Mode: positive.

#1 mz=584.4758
strong (>30%): 133.0861 [C6H13O3+] 89.0603 [C4H9O2+]
medium (5-30%): 567.4475 [C30H63O9+ loss of NH3] 371.2276 [C16H35O9+] 177.1122 [C8H17O4+] 117.0913 [C6H13O2+] 97.1016 [C7H13+] 87.0447 [C4H7O2+] 85.1018 [C6H13+]
weak (<5%): 257.2475 [C16H33O2+] 134.0894 111.1172 90.0635 83.0862 [C6H11+]
Annotation: Tentatively CCCCCCCCCCCCCCOCCOCCOCCOCCOCCOCCOCCOCCO or a related isomer (C30H62O9, [M+NH4]+). Retention 5.7 min.
Chance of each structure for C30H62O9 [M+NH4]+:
  CCCCCCCCCCCCCCOCCOCCOCCOCCOCCOCCOCCOCCO, p=64%
  other, p=36%

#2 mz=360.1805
strong (>30%): 163.0752 [C10H11O2+] 105.0338 [C7H5O+]
medium (5-30%): 164.0785
weak (<5%): 106.0371
Annotation: Tentatively Di(propylene glycol) dibenzoate, CC(COCC(C)OC(=O)c1ccccc1)OC(=O)c1ccccc1 (C20H22O5, [M+NH4]+). Likely class: Benzene and substituted derivatives. Retention 5.3 min.
Chance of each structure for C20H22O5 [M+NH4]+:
  Di(propylene glycol) dibenzoate, CC(COCC(C)OC(=O)c1ccccc1)OC(=O)c1ccccc1, p=63%
  2-(2-benzoyloxypropoxy)propyl benzoate, CC(COC(=O)c1ccccc1)OCC(C)OC(=O)c1ccccc1, p=14%
  2-(1-benzoyloxypropan-2-yloxy)propyl benzoate, CC(COC(=O)c1ccccc1)OC(C)COC(=O)c1ccccc1, p=6%
  3-(3-benzoyloxypropoxy)propyl benzoate, O=C(OCCCOCCCOC(=O)c1ccccc1)c1ccccc1, p=4%
  other, p=13%

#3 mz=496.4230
strong (>30%): 133.0860 89.0602
medium (5-30%): 479.3941 [C26H55O7+ loss of NH3] 283.1749 [C12H27O7+] 257.2473 [C16H33O2+] 177.1121 97.1016 [C7H13+] 85.1017 [C6H13+]
weak (<5%): 480.3969 284.1780 134.0892 117.0912 [C6H13O2+] 90.0635 87.0446 [C4H7O2+]
Annotation: Tentatively 3,6,9,12,15,18-Hexaoxadotriacontan-1-ol, CCCCCCCCCCCCCCOCCOCCOCCOCCOCCOCCO or a related isomer (C26H54O7, [M+NH4]+). Retention 5.7 min.
Chance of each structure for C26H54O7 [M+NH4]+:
  3,6,9,12,15,18-Hexaoxadotriacontan-1-ol, CCCCCCCCCCCCCCOCCOCCOCCOCCOCCOCCO, p=58%
  other, p=42%

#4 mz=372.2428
strong (>30%): 372.2433 [C16H38NO6S+ precursor] 268.2633
medium (5-30%): 269.2666 163.0752 [C10H11O2+] 121.1013 [C9H13+] 111.1172 [C8H15+] 109.1015 [C8H13+] 107.0858 [C8H11+] 107.0707 [C4H11O3+] 97.1016 [C7H13+] 95.0860 [C7H11+] 89.0603 [C4H9O2+] 83.0861 [C6H11+] 81.0705 [C6H9+]
Annotation: Ion formula probably C16H38NO6S+. This scan alone may not settle the call. Retention 5.3 min.

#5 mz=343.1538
strong (>30%): 163.0752 [C10H11O2+] 105.0338 [C7H5O+]
medium (5-30%): 240.2319 164.0786 106.0371
Annotation: Tentatively Di(propylene glycol) dibenzoate, CC(COCC(C)OC(=O)c1ccccc1)OC(=O)c1ccccc1 (C20H22O5, [M+H]+). Likely class: Benzene and substituted derivatives. Retention 5.4 min.
Chance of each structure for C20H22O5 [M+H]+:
  Di(propylene glycol) dibenzoate, CC(COCC(C)OC(=O)c1ccccc1)OC(=O)c1ccccc1, p=61%
  2-(2-benzoyloxypropoxy)propyl benzoate, CC(COC(=O)c1ccccc1)OCC(C)OC(=O)c1ccccc1, p=11%
  3-(3-benzoyloxypropoxy)propyl benzoate, O=C(OCCCOCCCOC(=O)c1ccccc1)c1ccccc1, p=10%
  2-(1-benzoyloxypropan-2-yloxy)propyl benzoate, CC(COC(=O)c1ccccc1)OC(C)COC(=O)c1ccccc1, p=9%
  other, p=9%

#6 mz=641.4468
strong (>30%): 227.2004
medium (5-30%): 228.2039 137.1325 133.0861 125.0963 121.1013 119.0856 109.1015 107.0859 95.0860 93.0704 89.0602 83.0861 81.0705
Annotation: Candidate ion formulas, none certain: C32H65O12+ 0.73. Top candidate: [M+H]+ of C32H64O12. Assuming C32H65O12+: fragment formulas: 227.2004 C14H27O2+, 137.1325 C10H17+, 133.0861 C6H13O3+, 121.1013 C9H13+, 119.0856 C9H11+, 109.1015 C8H13+, 107.0859 C8H11+, 95.0860 C7H11+, 93.0704 C7H9+, 89.0602 C4H9O2+, 83.0861 C6H11+, 81.0705 C6H9+. Retention 5.4 min.

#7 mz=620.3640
strong (>30%): 415.2305 229.1433 [C12H21O4+] 227.1275 [C12H19O4+] 189.1122 [C9H17O4+] 129.0548 [C6H9O3+] 125.0962 109.1015 [C8H13+] 107.0859 [C8H11+] 97.1017 [C7H13+] 83.0861 [C6H11+]
medium (5-30%): 153.0910 [C9H13O2+] 111.0444 [C6H7O2+] 95.0860 [C7H11+] 81.0705 [C6H9+]
Annotation: Ion formula probably C30H54NO12+. Retention 5.0 min.

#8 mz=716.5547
strong (>30%): 133.0860 [C6H13O3+] 89.0603 [C4H9O2+]
medium (5-30%): 503.3057 [C22H47O12+] 283.2631 [C18H35O2+] 177.1121 [C8H17O4+] 117.0913 [C6H13O2+] 87.0447 [C4H7O2+] 85.1017 [C6H13+]
weak (<5%): 221.1381 [C10H21O5+] 134.0894 131.0705 97.1016 90.0635 83.0861
Annotation: Likely formula C36H74O12 ([M+NH4]+, ion C36H78NO12+). Retention 5.7 min.
Chance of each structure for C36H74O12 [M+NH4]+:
  CCCCCCCCCCCCCCOCCOCCOCCOCCOCCOCCOCCOCCOCCOCCOCCO, p=46%
  other, p=54%

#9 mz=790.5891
strong (>30%): 133.0860 [C6H13O3+] 89.0603 [C4H9O2+]
medium (5-30%): 177.1122 [C8H17O4+] 117.0913 [C6H13O2+] 87.0446 [C4H7O2+] 85.1018 [C6H13+]
weak (<5%): 790.5956 [C39H84NO14+ precursor] 271.2630 221.1381 [C10H21O5+] 183.2108 134.0894 131.0705 [C6H11O3+] 97.1017 90.0635
Annotation: Likely formula C39H80O14 ([M+NH4]+, ion C39H84NO14+). Retention 5.6 min.
Chance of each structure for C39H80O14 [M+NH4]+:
  CCCCCCCCCCCCCOCCOCCOCCOCCOCCOCCOCCOCCOCCOCCOCCOCCOCCO, p=45%
  CC(C)CCCCCCCCCCOCCOCCOCCOCCOCCOCCOCCOCCOCCOCCOCCOCCOCCO, p=5%
  other, p=50%

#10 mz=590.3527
strong (>30%): 385.2218 [C20H33O7+] 227.1277 [C12H19O4+] 189.1121 [C9H17O4+] 125.0963 97.1017 [C7H13+]
medium (5-30%): 555.3154 [C29H47O10+ loss of H2O + NH3] 415.2325 [C21H35O8+] 397.2218 [C21H33O7+] 245.1382 [C12H21O5+] 213.1121 [C11H17O4+] 137.0598 [C8H9O2+] 107.0859 [C8H11+] 95.0860 [C7H11+] 83.0861 [C6H11+]
Annotation: Ion formula probably C29H52NO11+. Retention 5.0 min.

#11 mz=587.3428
strong (>30%): 245.1379 [C12H21O5+] 227.1275 [C12H19O4+] 189.1120 [C9H17O4+] 125.0962 109.1015 [C8H13+] 107.0858 [C8H11+] 97.1016 [C7H13+] 95.0860 [C7H11+] 81.0705 [C6H9+]
medium (5-30%): 399.2380 [C21H35O7+] 291.1949 [C18H27O3+] 93.0704 [C7H9+] 89.0602 [C4H9O2+] 83.0860 [C6H11+]
Annotation: Ion formula probably C30H51O11+. Retention 5.1 min.

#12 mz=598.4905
strong (>30%): 131.1068 [C7H15O2+]
medium (5-30%): 347.2792 293.2319 [C15H33O5+] 275.2216 [C15H31O4+] 255.2317 [C16H31O2+] 221.1747 [C11H25O4+] 203.1642 [C11H23O3+] 149.1172 [C7H17O3+] 145.1223 [C8H17O2+] 133.0860 132.1102 129.0911 [C7H13O2+] 89.0602
weak (<5%): 447.3465
Annotation: Ion formula probably C31H68NO9+. Retention 5.7 min.

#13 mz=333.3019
strong (>30%): 151.0965 [C6H15O4+] 89.0603
medium (5-30%): 161.1325 [C12H17+] 133.0860 119.0858 [C9H11+] 109.1015 [C8H13+] 107.0859 [C8H11+] 107.0707 [C4H11O3+] 95.0860 [C7H11+] 93.0704 [C7H9+] 91.0547 [C7H7+] 90.0636 85.1018 [C6H13+] 81.0705 [C6H9+]
Annotation: Tentatively 2-[2-(2-tridecoxyethoxy)ethoxy]ethanol, CCCCCCCCCCCCCOCCOCCOCCO or a related isomer (C19H40O4, [M+H]+). Retention 5.6 min.
Chance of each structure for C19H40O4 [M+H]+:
  2-[2-(2-tridecoxyethoxy)ethoxy]ethanol, CCCCCCCCCCCCCOCCOCCOCCO, p=60%
  2-[2-[2-(11-methyldodecoxy)ethoxy]ethoxy]ethanol, CC(C)CCCCCCCCCCOCCOCCOCCO, p=4%
  other, p=36%

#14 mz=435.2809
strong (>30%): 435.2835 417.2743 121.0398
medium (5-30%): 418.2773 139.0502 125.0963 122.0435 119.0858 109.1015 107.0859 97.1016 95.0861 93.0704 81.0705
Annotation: Low-mass fragments fit 139.0502 C6H7N2O2+, 119.0858 C9H11+, 109.1015 C8H13+, 107.0859 C8H11+, 97.1016 C7H13+, 95.0861 C7H11+, 93.0704 C7H9+, 81.0705 C6H9+. Retention 4.9 min.

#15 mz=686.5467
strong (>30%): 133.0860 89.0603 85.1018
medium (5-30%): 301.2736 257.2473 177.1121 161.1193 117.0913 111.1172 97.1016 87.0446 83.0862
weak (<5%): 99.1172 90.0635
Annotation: Low-mass fragments fit 117.0913 C6H13O2+, 111.1172 C8H15+, 97.1016 C7H13+, 89.0603 C4H9O2+, 87.0446 C4H7O2+, 85.1018 C6H13+, 83.0862 C6H11+. Retention 5.8 min.

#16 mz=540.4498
strong (>30%): 133.0860 89.0603
medium (5-30%): 523.4210 [C28H59O8+ loss of NH3] 327.2010 [C14H31O8+] 209.1172 [C12H17O3+] 177.1122 117.0913 [C6H13O2+] 101.0601 [C5H9O2+] 97.1017 [C7H13+] 87.0446 [C4H7O2+] 85.1018 [C6H13+] 81.0705 [C6H9+]
weak (<5%): 111.1172 [C8H15+] 83.0862 [C6H11+]
Annotation: Tentatively CCCCCCCCCCCCCCOCCOCCOCCOCCOCCOCCOCCO or a related isomer (C28H58O8, [M+NH4]+). Retention 5.7 min.
Chance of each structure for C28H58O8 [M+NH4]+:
  CCCCCCCCCCCCCCOCCOCCOCCOCCOCCOCCOCCO, p=52%
  other, p=48%

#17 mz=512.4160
strong (>30%): 133.0860 [C6H13O3+] 89.0603 [C4H9O2+]
medium (5-30%): 495.3898 [C26H55O8+ loss of NH3] 327.2010 [C14H31O8+] 257.2474 [C16H33O2+] 177.1122 [C8H17O4+] 117.0913 [C6H13O2+] 97.1016 [C7H13+] 90.0635 87.0446 [C4H7O2+] 85.1017 [C6H13+]
weak (<5%): 496.3932 301.2737 134.0894
Annotation: Tentatively Dodecylheptaglycol, CCCCCCCCCCCCOCCOCCOCCOCCOCCOCCOCCO or a related isomer (C26H54O8, [M+NH4]+). Retention 5.6 min.
Chance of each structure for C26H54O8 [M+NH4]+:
  Dodecylheptaglycol, CCCCCCCCCCCCOCCOCCOCCOCCOCCOCCOCCO, p=70%
  other, p=30%

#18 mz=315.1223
strong (>30%): 149.0596 [C9H9O2+]
medium (5-30%): 150.0629 105.0338 [C7H5O+]
Annotation: Likely Diethylene glycol dibenzoate, O=C(OCCOCCOC(=O)c1ccccc1)c1ccccc1 or a close isomer (C18H18O5, [M+H]+). Retention 5.1 min.
Chance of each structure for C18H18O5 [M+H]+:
  Diethylene glycol dibenzoate, O=C(OCCOCCOC(=O)c1ccccc1)c1ccccc1, p=42%
  other, p=58%

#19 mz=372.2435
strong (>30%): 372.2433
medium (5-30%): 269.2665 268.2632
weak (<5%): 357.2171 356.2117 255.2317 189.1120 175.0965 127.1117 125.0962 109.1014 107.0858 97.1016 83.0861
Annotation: Ion formula probably C16H38NO6S+. This scan alone may not settle the call. Retention 5.1 min.

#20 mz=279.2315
strong (>30%): 279.2313 [C18H31O2+ precursor] 149.0233 121.1013 [C9H13+] 109.1015 [C8H13+] 107.0858 [C8H11+] 97.1016 [C7H13+] 95.0860 [C7H11+] 93.0703 [C7H9+] 83.0861 [C6H11+] 81.0705 [C6H9+]
medium (5-30%): 245.2262 135.1168 [C10H15+] 133.1012 [C10H13+] 123.1170 [C9H15+]
Annotation: Likely the lipid FA 18:3 (C18H30O2, [M+H]+). Retention 5.3 min.

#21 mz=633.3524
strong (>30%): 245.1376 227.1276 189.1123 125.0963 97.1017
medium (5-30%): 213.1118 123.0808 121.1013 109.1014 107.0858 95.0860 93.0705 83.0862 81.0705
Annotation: Low-mass fragments fit 123.0808 C8H11O+, 121.1013 C9H13+, 109.1014 C8H13+, 107.0858 C8H11+, 97.1017 C7H13+, 95.0860 C7H11+, 93.0705 C7H9+, 83.0862 C6H11+, 81.0705 C6H9+. Retention 4.6 min.

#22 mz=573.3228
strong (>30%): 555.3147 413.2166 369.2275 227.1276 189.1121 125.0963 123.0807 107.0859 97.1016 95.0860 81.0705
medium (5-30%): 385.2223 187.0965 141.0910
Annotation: Losses from the precursor: H2O to 555.3147. Low-mass fragments fit 107.0859 C8H11+, 97.1016 C7H13+, 95.0860 C7H11+, 81.0705 C6H9+. Candidate ion formulas, none certain: C27H50NaO11+ 0.09. Retention 4.7 min.

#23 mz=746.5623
strong (>30%): 133.0861 [C6H13O3+] 89.0603 [C4H9O2+]
medium (5-30%): 177.1122 [C8H17O4+] 117.0913 [C6H13O2+] 87.0446 [C4H7O2+] 85.1018 [C6H13+]
weak (<5%): 746.5651 [C37H80NO13+ precursor] 271.2630 221.1383 [C10H21O5+] 183.2108 134.0893 131.0705 99.1172 90.0635
Annotation: Tentatively CCCCCCCCCCCCCOCCOCCOCCOCCOCCOCCOCCOCCOCCOCCOCCOCCO or a related isomer (C37H76O13, [M+NH4]+). Retention 5.6 min.
Chance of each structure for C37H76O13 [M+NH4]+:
  CCCCCCCCCCCCCOCCOCCOCCOCCOCCOCCOCCOCCOCCOCCOCCOCCO, p=37%
  CC(C)CCCCCCCCCCOCCOCCOCCOCCOCCOCCOCCOCCOCCOCCOCCOCCO, p=4%
  other, p=59%

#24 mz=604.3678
strong (>30%): 399.2376 [C21H35O7+] 227.1277 [C12H19O4+] 189.1121 [C9H17O4+] 125.0962 97.1016 [C7H13+]
medium (5-30%): 569.3304 [C30H49O10+ loss of H2O + NH3] 415.2324 [C21H35O8+] 397.2217 [C21H33O7+] 245.1381 [C12H21O5+] 228.1310 171.1017 [C9H15O3+] 109.1015 [C8H13+] 107.0859 [C8H11+] 83.0861 [C6H11+]
Annotation: Ion formula probably C30H54NO11+. Retention 5.1 min.

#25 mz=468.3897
strong (>30%): 133.0860 89.0602
medium (5-30%): 452.3673 451.3633 [C24H51O7+ loss of NH3] 283.1748 [C12H27O7+] 257.2473 [C16H33O2+] 177.1121 85.1017 [C6H13+]
weak (<5%): 301.2737 134.0893 117.0912 97.1016 90.0635 87.0446
Annotation: Likely formula C24H50O7 ([M+NH4]+, ion C24H54NO7+). Retention 5.4 min.
Chance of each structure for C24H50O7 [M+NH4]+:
  Hexaethylene glycol monododecyl ether, CCCCCCCCCCCCOCCOCCOCCOCCOCCOCCO, p=38%
  CCCCCCCCCCC(C)OCCOCCOCCOCCOCCOCCO (in silico), p=5%
  other, p=57%

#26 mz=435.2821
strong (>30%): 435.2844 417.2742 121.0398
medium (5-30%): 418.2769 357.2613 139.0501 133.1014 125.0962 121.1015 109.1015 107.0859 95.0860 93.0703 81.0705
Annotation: Losses from the precursor: H2O to 417.2742. Low-mass fragments fit 139.0501 C6H7N2O2+, 133.1014 C10H13+, 121.1015 C9H13+, 109.1015 C8H13+, 107.0859 C8H11+, 95.0860 C7H11+, 93.0703 C7H9+, 81.0705 C6H9+. Retention 5.0 min.

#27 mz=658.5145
strong (>30%): 133.0861 [C6H13O3+] 89.0603 [C4H9O2+]
medium (5-30%): 177.1122 [C8H17O4+] 134.0893 117.0912 [C6H13O2+] 109.1016 [C8H13+] 107.0859 [C8H11+] 97.1017 [C7H13+] 95.0860 [C7H11+] 87.0447 [C4H7O2+] 85.1018 [C6H13+]
weak (<5%): 271.2627 [C17H35O2+] 90.0635 81.0705 [C6H9+]
Annotation: Tentatively C13-Alcohol-10-ethoxylate, CCCCCCCCCCCCCOCCOCCOCCOCCOCCOCCOCCOCCOCCOCCO or a related isomer (C33H68O11, [M+NH4]+). Retention 5.7 min.
Chance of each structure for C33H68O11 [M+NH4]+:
  C13-Alcohol-10-ethoxylate, CCCCCCCCCCCCCOCCOCCOCCOCCOCCOCCOCCOCCOCCOCCO, p=41%
  CC(C)CCCCCCCCCCOCCOCCOCCOCCOCCOCCOCCOCCOCCOCCO, p=5%
  other, p=54%

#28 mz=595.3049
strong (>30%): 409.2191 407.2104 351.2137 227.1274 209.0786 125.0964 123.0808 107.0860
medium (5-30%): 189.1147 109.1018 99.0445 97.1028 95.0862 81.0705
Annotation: Low-mass fragments fit 123.0808 C8H11O+, 109.1018 C8H13+, 107.0860 C8H11+, 99.0445 C5H7O2+, 95.0862 C7H11+, 81.0705 C6H9+. Retention 4.7 min.

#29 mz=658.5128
strong (>30%): 133.0860 [C6H13O3+] 89.0602 [C4H9O2+]
medium (5-30%): 641.4847 [C33H69O11+ loss of NH3] 221.1381 [C10H21O5+] 177.1121 [C8H17O4+] 117.0913 [C6H13O2+] 87.0446 [C4H7O2+] 85.1017 [C6H13+]
weak (<5%): 658.5122 [C33H72NO11+ precursor] 315.2890 134.0893 111.1172 [C8H15+] 99.1172 [C7H15+] 90.0635
Annotation: Tentatively C13-Alcohol-10-ethoxylate, CCCCCCCCCCCCCOCCOCCOCCOCCOCCOCCOCCOCCOCCOCCO or a related isomer (C33H68O11, [M+NH4]+). Retention 5.5 min.
Chance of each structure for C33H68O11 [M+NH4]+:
  C13-Alcohol-10-ethoxylate, CCCCCCCCCCCCCOCCOCCOCCOCCOCCOCCOCCOCCOCCOCCO, p=41%
  CC(C)CCCCCCCCCCOCCOCCOCCOCCOCCOCCOCCOCCOCCOCCO, p=5%
  other, p=54%

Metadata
Species: Homo sapiens
Instrument: Q Exactive
Study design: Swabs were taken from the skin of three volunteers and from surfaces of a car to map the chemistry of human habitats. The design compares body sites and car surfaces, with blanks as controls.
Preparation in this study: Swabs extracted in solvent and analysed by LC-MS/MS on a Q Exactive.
Area: left
Material: skin swab
Dataset: MS Group 3 through 3
Repository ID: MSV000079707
